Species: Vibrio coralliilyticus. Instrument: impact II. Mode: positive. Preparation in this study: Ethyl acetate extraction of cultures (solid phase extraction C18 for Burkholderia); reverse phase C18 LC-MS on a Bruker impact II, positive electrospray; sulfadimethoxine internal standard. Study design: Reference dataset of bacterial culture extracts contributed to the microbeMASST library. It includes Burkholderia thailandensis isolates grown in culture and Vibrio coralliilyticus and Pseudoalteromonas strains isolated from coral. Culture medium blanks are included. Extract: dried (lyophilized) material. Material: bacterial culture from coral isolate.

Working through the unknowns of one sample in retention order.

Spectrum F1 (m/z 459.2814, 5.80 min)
70.0646 23 [C4H8N+]
72.0807 22 [C4H10N+]
84.0441 6 [C4H6NO+]
84.0803 10 [C5H10N+]
86.0961 100 [C5H12N+]
87.0999 6
104.0533 8
110.0703 6 [C5H8N3+]
116.0701 8 [C5H10NO2+]
120.0801 14 [C8H10N+]
129.1019 13 [C6H13N2O+]
132.1013 4 [C6H14NO2+]
144.0654 6 [C6H10NO3+]
157.1337 14 [C8H17N2O+]
162.0760 11 [C6H12NO4+]
166.0861 6 [C9H12NO2+]
183.1485 5 [C10H19N2O+]
185.1292 8 [C9H17N2O2+]
185.1655 7 [C10H21N2O+]
187.1097 7
199.1819 4
201.1233 7 [C9H17N2O3+]
211.1440 5 [C11H19N2O2+]
213.1603 7 [C11H21N2O2+]
227.1756 4 [C12H23N2O2+]
229.1170 9
229.1543 19 [C11H21N2O3+]
242.1502 5 [C11H20N3O3+]
245.1887 5
246.1461 11
275.1610 16 [C12H23N2O5+]
298.2115 7 [C15H28N3O3+]
328.1872 8 [C15H26N3O5+]
342.1864 6
457.2501 9
459.2797 14 [precursor]
Identity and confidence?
Tentative composition C21H39N4O7+. (p = 0.69)

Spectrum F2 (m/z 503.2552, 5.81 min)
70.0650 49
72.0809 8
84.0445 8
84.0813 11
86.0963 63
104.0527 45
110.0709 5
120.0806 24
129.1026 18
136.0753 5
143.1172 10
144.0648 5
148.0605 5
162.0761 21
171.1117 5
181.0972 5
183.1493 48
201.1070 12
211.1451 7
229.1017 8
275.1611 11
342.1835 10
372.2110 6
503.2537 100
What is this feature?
Small ions: 162.0761 C6H12NO4+, 148.0605 C5H10NO4+, 144.0648 C6H10NO3+, 136.0753 C8H10NO+, 129.1026 C6H13N2O+, 120.0806 C8H10N+, 110.0709 C5H8N3+, 86.0963 C5H12N+, 84.0813 C5H10N+, 84.0445 C4H6NO+, 72.0809 C4H10N+, 70.0650 C4H8N+.

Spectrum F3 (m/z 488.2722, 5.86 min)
70.0648 18 [C4H8N+]
72.0803 18 [C4H10N+]
84.0441 4 [C4H6NO+]
84.0805 13 [C5H10N+]
86.0962 100 [C5H12N+]
102.0547 8 [C4H8NO2+]
106.0499 9 [C3H8NO3+]
110.0718 5 [C5H8N3+]
116.0697 6 [C5H10NO2+]
120.0806 14 [C8H10N+]
129.1023 17 [C6H13N2O+]
136.0750 11 [C8H10NO+]
143.1170 10 [C7H15N2O+]
146.1173 14 [C7H16NO2+]
148.0602 6 [C5H10NO4+]
162.0759 10 [C6H12NO4+]
171.1118 8 [C8H15N2O2+]
185.1647 8 [C10H21N2O+]
187.1081 18 [C8H15N2O3+]
199.1803 12 [C11H23N2O+]
201.1237 4 [C9H17N2O3+]
215.1022 8 [C9H15N2O4+]
219.1337 6 [C9H19N2O4+]
226.1177 6 [C10H16N3O3+]
227.1745 10 [C12H23N2O2+]
229.1555 6
261.1454 21
274.1751 7 [C12H24N3O4+]
343.1605 9 [C14H23N4O6+]
488.2722 8 [precursor]
Which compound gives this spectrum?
Tentative composition C21H38N5O8+. This spectrum alone may not be enough to confirm it. (p = 0.66)

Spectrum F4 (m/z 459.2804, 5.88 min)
70.0648 23 [C4H8N+]
72.0803 24 [C4H10N+]
84.0444 6 [C4H6NO+]
84.0813 8 [C5H10N+]
86.0962 100 [C5H12N+]
87.0995 7
88.0392 4
102.0543 5 [C4H8NO2+]
104.0526 13
110.0725 7
116.0701 11 [C5H10NO2+]
120.0806 19 [C8H10N+]
129.1017 10 [C6H13N2O+]
148.0609 5 [C5H10NO4+]
157.1334 9 [C8H17N2O+]
162.0749 4
166.0874 5
183.1486 8 [C10H19N2O+]
185.1284 4 [C9H17N2O2+]
185.1646 8 [C10H21N2O+]
187.1084 6 [C8H15N2O3+]
197.1292 5 [C10H17N2O2+]
201.1223 11 [C9H17N2O3+]
213.1592 9 [C11H21N2O2+]
229.1550 11 [C11H21N2O3+]
231.1712 5
242.1499 16 [C11H20N3O3+]
245.1857 5 [C12H25N2O3+]
246.1441 4 [C10H20N3O4+]
275.1617 7
328.1866 5 [C15H26N3O5+]
342.1846 10
457.2481 16
What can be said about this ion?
Tentative composition C21H39N4O7+. (p = 0.69)

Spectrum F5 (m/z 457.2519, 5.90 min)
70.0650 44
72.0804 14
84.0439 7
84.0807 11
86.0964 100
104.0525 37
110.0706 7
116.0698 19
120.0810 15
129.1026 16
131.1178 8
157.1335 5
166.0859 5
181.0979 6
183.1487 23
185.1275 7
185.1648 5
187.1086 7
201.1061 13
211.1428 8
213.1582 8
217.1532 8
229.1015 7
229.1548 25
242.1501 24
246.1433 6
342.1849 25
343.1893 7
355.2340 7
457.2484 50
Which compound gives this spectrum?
Small ions: 157.1335 C8H17N2O+, 131.1178 C6H15N2O+, 129.1026 C6H13N2O+, 120.0810 C8H10N+, 110.0706 C5H8N3+, 86.0964 C5H12N+, 84.0807 C5H10N+, 84.0439 C4H6NO+, 72.0804 C4H10N+, 70.0650 C4H8N+.

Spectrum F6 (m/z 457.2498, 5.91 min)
70.0648 50 [C4H8N+]
72.0803 14 [C4H10N+]
84.0439 7 [C4H6NO+]
84.0808 10 [C5H10N+]
86.0962 100 [C5H12N+]
104.0528 45 [C4H10NS+]
110.0709 6 [C5H8N3+]
116.0708 23 [C5H10NO2+]
120.0807 8 [C8H10N+]
129.1019 11 [C6H13N2O+]
131.1180 5 [C6H15N2O+]
157.1337 6 [C8H17N2O+]
181.0974 6 [C9H13N2O2+]
183.1489 26 [C10H19N2O+]
185.1274 9 [C9H17N2O2+]
185.1637 5 [C10H21N2O+]
201.1067 13
211.1437 10 [C11H19N2O2+]
213.1592 7 [C11H21N2O2+]
229.1047 14 [C15H17S+]
229.1554 21 [C11H21N2O3+]
242.1508 12
275.1602 6 [C12H23N2O5+]
294.1812 6 [C15H24N3O3+]
328.1865 6 [C15H26N3O5+]
342.1851 32 [C16H28N3O3S+]
343.1867 6
457.2483 71 [precursor]
Best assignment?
Ion C21H37N4O5S+, likely [M+H]+ of C21H36N4O5S; structure open. (p = 0.77)

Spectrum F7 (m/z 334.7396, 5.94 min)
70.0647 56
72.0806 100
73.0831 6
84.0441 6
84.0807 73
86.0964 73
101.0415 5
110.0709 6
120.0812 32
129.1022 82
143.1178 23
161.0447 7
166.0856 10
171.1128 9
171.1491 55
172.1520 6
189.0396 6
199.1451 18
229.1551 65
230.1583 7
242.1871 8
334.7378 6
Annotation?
Small ions: 129.1022 C6H13N2O+, 120.0812 C8H10N+, 110.0709 C5H8N3+, 86.0964 C5H12N+, 84.0807 C5H10N+, 84.0441 C4H6NO+, 72.0806 C4H10N+, 70.0647 C4H8N+.

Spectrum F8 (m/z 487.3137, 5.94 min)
70.0651 19 [C4H8N+]
72.0807 21 [C4H10N+]
84.0444 8 [C4H6NO+]
84.0812 9 [C5H10N+]
86.0965 100 [C5H12N+]
102.0546 7 [C4H8NO2+]
104.0528 5
110.0711 7 [C5H8N3+]
116.0703 6 [C5H10NO2+]
120.0807 14 [C8H10N+]
129.1019 15 [C6H13N2O+]
136.0762 8 [C8H10NO+]
143.1181 5 [C7H15N2O+]
144.0660 12 [C6H10NO3+]
148.0614 6
162.0755 25 [C6H12NO4+]
171.1122 5 [C8H15N2O2+]
183.1490 4 [C10H19N2O+]
185.1644 8 [C10H21N2O+]
187.1076 8 [C8H15N2O3+]
199.1809 17 [C11H23N2O+]
201.1239 5 [C9H17N2O3+]
227.1743 19 [C12H23N2O2+]
229.1545 11 [C11H21N2O3+]
261.1444 38 [C11H21N2O5+]
262.1477 5
326.2430 14 [C17H32N3O3+]
487.3140 22 [precursor]
Identity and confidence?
Tentative composition C23H43N4O7+. This spectrum alone may not be enough to confirm it. (p = 0.55)

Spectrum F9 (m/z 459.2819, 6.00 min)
70.0648 21 [C4H8N+]
72.0805 16 [C4H10N+]
84.0439 4
84.0810 7 [C5H10N+]
86.0961 100 [C5H12N+]
87.0994 5
104.0525 20
110.0711 5 [C5H8N3+]
116.0705 11 [C5H10NO2+]
120.0807 7 [C8H10N+]
129.1021 7 [C6H13N2O+]
132.1015 4
144.0650 6 [C6H10NO3+]
157.1330 13 [C8H17N2O+]
162.0765 11 [C6H12NO4+]
183.1493 12 [C10H19N2O+]
185.1286 7 [C9H17N2O2+]
185.1646 6 [C10H21N2O+]
187.1078 9 [C8H15N2O3+]
199.1808 4 [C11H23N2O+]
201.1068 6
201.1226 9 [C9H17N2O3+]
213.1595 7 [C11H21N2O2+]
215.1025 4
229.1196 6
229.1556 5
231.1724 4
245.1859 6 [C12H25N2O3+]
247.1282 6 [C10H19N2O5+]
275.1595 12 [C12H23N2O5+]
298.2137 4
328.1865 8 [C15H26N3O5+]
342.1847 10
343.1871 3
457.2469 15
459.2802 10 [precursor]
Annotation?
[M+H]+ of C21H38N4O7; a weak lead is CCC(C)C(N)C(=O)NC(CC(C)C)C(=O)NC(CC(=O)O)C(=O)NC(C(=O)O)C(C)C or something close to it. Class: Polypeptides. A better scan would help confirm this. (p = 0.51)

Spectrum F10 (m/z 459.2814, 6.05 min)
70.0648 18 [C4H8N+]
72.0801 15 [C4H10N+]
84.0442 6 [C4H6NO+]
84.0806 6 [C5H10N+]
86.0962 100 [C5H12N+]
87.1002 7
102.0545 4
104.0528 13
110.0715 6 [C5H8N3+]
116.0702 8 [C5H10NO2+]
120.0807 5 [C8H10N+]
129.1022 10 [C6H13N2O+]
143.1178 4 [C7H15N2O+]
144.0654 7 [C6H10NO3+]
148.0609 4
157.1335 17 [C8H17N2O+]
162.0755 16 [C6H12NO4+]
183.1487 5 [C10H19N2O+]
185.1287 11 [C9H17N2O2+]
185.1631 4
187.1081 7 [C8H15N2O3+]
199.1797 4
201.1238 9 [C9H17N2O3+]
213.1591 3
215.1032 3
229.1193 4
229.1547 4
231.1701 7 [C11H23N2O3+]
242.1498 5 [C11H20N3O3+]
245.1861 5 [C12H25N2O3+]
275.1600 16 [C12H23N2O5+]
298.2123 7 [C15H28N3O3+]
328.1863 4 [C15H26N3O5+]
342.1849 5
457.2502 9
459.2815 12 [precursor]
Best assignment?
Ion C21H39N4O7+, likely [M+H]+ of C21H38N4O7; structure open. Class: Polypeptides. A better scan would help confirm this. (p = 0.86)

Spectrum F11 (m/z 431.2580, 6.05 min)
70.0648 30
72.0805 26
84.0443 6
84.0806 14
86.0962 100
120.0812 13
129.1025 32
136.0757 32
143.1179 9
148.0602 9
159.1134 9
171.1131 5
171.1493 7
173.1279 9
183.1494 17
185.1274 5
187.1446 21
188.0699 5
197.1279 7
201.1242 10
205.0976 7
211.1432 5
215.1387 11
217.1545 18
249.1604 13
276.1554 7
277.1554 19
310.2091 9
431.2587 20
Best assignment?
Ranked ion formulas (unconfirmed): C21H39N2O5S+ (score 0.20, explains 81%). Small ions: 171.1493 C9H19N2O+, 171.1131 C8H15N2O2+, 143.1179 C7H15N2O+, 136.0757 C8H10NO+, 129.1025 C6H13N2O+, 120.0812 C8H10N+, 86.0962 C5H12N+, 84.0806 C5H10N+, 84.0443 C4H6NO+, 72.0805 C4H10N+, 70.0648 C4H8N+.

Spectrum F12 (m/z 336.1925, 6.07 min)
70.0652 7 [C4H8N+]
72.0806 8 [C4H10N+]
84.0805 13 [C5H10N+]
86.0962 90 [C5H12N+]
87.0998 7
103.0544 5 [C8H7+]
110.0713 3
120.0806 100 [C8H10N+]
121.0840 8
129.1025 11 [C6H13N2O+]
132.1018 5 [C6H14NO2+]
143.1181 74 [C7H15N2O+]
144.1217 5
166.0863 36 [C9H12NO2+]
167.0894 3
171.1129 32 [C8H15N2O2+]
172.1170 4
189.1234 5 [C8H17N2O3+]
205.0977 8 [C11H13N2O2+]
336.1923 5 [precursor]
What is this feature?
[M+H]+ of C17H25N3O4; a weak lead is Gly-Leu-Phe, CC(C)CC(NC(=O)CN)C(=O)NC(Cc1ccccc1)C(=O)O or something close to it. (p = 0.51).
Possible structures for C17H25N3O4 [M+H]+ (probability): Gly-Leu-Phe, CC(C)CC(NC(=O)CN)C(=O)NC(Cc1ccccc1)C(=O)O, p=0.29 | Gly-Phe-Leu, CC(C)CC(NC(=O)C(Cc1ccccc1)NC(=O)CN)C(=O)O, p=0.05 | Gly-Phe-Ile, CCC(C)C(NC(=O)C(Cc1ccccc1)NC(=O)CN)C(=O)O, p=0.05 | Gly-Ile-Phe, CCC(C)C(NC(=O)CN)C(=O)NC(Cc1ccccc1)C(=O)O, p=0.05 | none of these, p=0.56

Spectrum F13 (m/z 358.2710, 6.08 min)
70.0647 16 [C4H8N+]
84.0811 14 [C5H10N+]
86.0963 100 [C5H12N+]
110.0713 5 [C5H8N3+]
120.0807 9 [C8H10N+]
129.1022 14 [C6H13N2O+]
199.1808 50 [C11H23N2O+]
200.1832 6
227.1754 46 [C12H23N2O2+]
228.1779 8
245.1862 8 [C12H25N2O3+]
Best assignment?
Ion C18H36N3O4+, likely [M+H]+ of C18H35N3O4; structure open. (p = 0.96).
Possible structures for C18H35N3O4 [M+H]+ (probability): Leu-leu-leu, CC(C)CC(N)C(=O)NC(CC(C)C)C(=O)NC(CC(C)C)C(=O)O, p=0.15 | Ile-Ile-Ile, CCC(C)C(N)C(=O)NC(C(=O)NC(C(=O)O)C(C)CC)C(C)CC, p=0.04 | none of these, p=0.81

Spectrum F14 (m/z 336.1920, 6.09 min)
70.0651 5 [C4H8N+]
72.0802 4 [C4H10N+]
84.0809 10 [C5H10N+]
86.0965 100 [C5H12N+]
87.0993 6
103.0542 6 [C8H7+]
110.0711 3
120.0807 96 [C8H10N+]
121.0842 9
129.1021 8 [C6H13N2O+]
132.1021 6 [C6H14NO2+]
143.1178 83 [C7H15N2O+]
144.1206 7
166.0859 41 [C9H12NO2+]
167.0903 4
171.1122 40 [C8H15N2O2+]
172.1168 5
189.1235 4
205.0976 5 [C11H13N2O2+]
336.1932 4 [precursor]
What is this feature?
[M+H]+ of C17H25N3O4; a weak lead is Gly-Leu-Phe, CC(C)CC(NC(=O)CN)C(=O)NC(Cc1ccccc1)C(=O)O or something close to it. (p = 0.51).
Possible structures for C17H25N3O4 [M+H]+ (probability): Gly-Leu-Phe, CC(C)CC(NC(=O)CN)C(=O)NC(Cc1ccccc1)C(=O)O, p=0.29 | Gly-Phe-Leu, CC(C)CC(NC(=O)C(Cc1ccccc1)NC(=O)CN)C(=O)O, p=0.05 | Gly-Phe-Ile, CCC(C)C(NC(=O)C(Cc1ccccc1)NC(=O)CN)C(=O)O, p=0.05 | Gly-Ile-Phe, CCC(C)C(NC(=O)CN)C(=O)NC(Cc1ccccc1)C(=O)O, p=0.05 | none of these, p=0.56

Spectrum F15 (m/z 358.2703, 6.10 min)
70.0645 10 [C4H8N+]
72.0803 5 [C4H10N+]
84.0807 9 [C5H10N+]
86.0963 100 [C5H12N+]
87.0997 3
110.0713 4
120.0808 9 [C8H10N+]
129.1025 10 [C6H13N2O+]
199.1810 38 [C11H23N2O+]
200.1840 4
227.1753 41 [C12H23N2O2+]
228.1779 6
245.1863 8 [C12H25N2O3+]
358.2681 4 [precursor]
What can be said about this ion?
Ion C18H36N3O4+, likely [M+H]+ of C18H35N3O4; structure open. (p = 0.97).
Possible structures for C18H35N3O4 [M+H]+ (probability): Leu-leu-leu, CC(C)CC(N)C(=O)NC(CC(C)C)C(=O)NC(CC(C)C)C(=O)O, p=0.15 | Ile-Ile-Ile, CCC(C)C(N)C(=O)NC(C(=O)NC(C(=O)O)C(C)CC)C(C)CC, p=0.04 | none of these, p=0.81
